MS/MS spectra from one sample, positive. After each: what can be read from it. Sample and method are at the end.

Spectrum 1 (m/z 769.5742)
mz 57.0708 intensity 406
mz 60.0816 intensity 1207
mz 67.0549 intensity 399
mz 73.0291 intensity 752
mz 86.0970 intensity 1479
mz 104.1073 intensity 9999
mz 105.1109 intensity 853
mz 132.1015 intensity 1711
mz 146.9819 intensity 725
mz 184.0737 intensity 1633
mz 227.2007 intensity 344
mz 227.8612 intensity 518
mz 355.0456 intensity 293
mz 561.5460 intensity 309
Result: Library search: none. No confident formula. Fragments with one fitting formula: 104.1073 C5H14NO+, 86.0970 C5H12N+, 73.0291 C3H5O2+. RT = 20.5 min

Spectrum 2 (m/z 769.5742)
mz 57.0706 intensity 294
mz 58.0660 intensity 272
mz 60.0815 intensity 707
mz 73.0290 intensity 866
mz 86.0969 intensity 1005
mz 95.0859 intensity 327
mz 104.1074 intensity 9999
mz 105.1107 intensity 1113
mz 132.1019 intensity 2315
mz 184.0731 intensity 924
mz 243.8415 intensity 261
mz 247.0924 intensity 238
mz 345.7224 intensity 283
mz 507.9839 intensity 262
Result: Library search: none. No confident formula. Fragments with one fitting formula: 104.1074 C5H14NO+, 86.0969 C5H12N+, 73.0290 C3H5O2+. RT = 20.5 min

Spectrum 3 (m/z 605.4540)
mz 59.8893 intensity 5595
mz 69.0706 intensity 9999 C5H9+
mz 75.0860 intensity 5424
mz 81.0709 intensity 8505 C6H9+
mz 83.0860 intensity 8774 C6H11+
mz 95.0857 intensity 6884 C7H11+
mz 97.1018 intensity 6450 C7H13+
mz 446.1778 intensity 6108
Result: A weak lead: PA O-30:1, C33H65O7P, [M+H]+. RT = 20.4 min

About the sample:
Source: Homo sapiens
Instrument: Q Exactive Plus
Extract: MTBE/methanol
Material: blood plasma
Project: Epilipidomics platform for holistic profiling of oxidized complex lipids in blood plasma of obese individuals
